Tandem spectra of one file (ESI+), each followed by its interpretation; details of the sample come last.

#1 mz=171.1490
55.0551 0.128 [C4H7+], 69.0706 0.217 [C5H9+], 72.0452 0.436 [C3H6NO+ (C6H13N lost)], 81.0705 0.048 [C6H9+ (C3H10N2O lost)], 83.0861 0.146 [C6H11+ (C3H8N2O lost)], 89.0715 0.523 [C3H9N2O+ (C6H10 lost)], 97.9498 0.055, 121.1436 0.047, 133.0698 0.049, 135.1163 0.096, 153.1274 0.081, 171.1489 1.000 [C9H19N2O+ precursor]
Call: [M+H]+ of C9H18N2O; best candidate, uncertain: 3-Cyclohexyl-1,1-dimethylurea, CN(C)C(=O)NC1CCCCC1. It comes off at 1220 s.
Candidates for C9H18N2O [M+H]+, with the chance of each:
  3-Cyclohexyl-1,1-dimethylurea, CN(C)C(=O)NC1CCCCC1 (60%)
  not listed (40%)

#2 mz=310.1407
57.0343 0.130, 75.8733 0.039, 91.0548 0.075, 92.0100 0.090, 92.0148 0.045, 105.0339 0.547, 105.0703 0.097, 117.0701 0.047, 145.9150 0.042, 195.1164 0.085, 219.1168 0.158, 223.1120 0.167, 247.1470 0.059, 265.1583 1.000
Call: Small ions: 105.0703 C8H9+, 91.0548 C7H7+. It comes off at 1223 s.

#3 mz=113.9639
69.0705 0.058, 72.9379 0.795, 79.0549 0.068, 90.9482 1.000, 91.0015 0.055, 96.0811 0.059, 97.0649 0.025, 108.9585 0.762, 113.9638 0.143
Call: Probably not a sample metabolite as such: iron adduct ion, FeC2H4NO+. It comes off at 1226 s.

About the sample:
MS platform: Q Exactive
This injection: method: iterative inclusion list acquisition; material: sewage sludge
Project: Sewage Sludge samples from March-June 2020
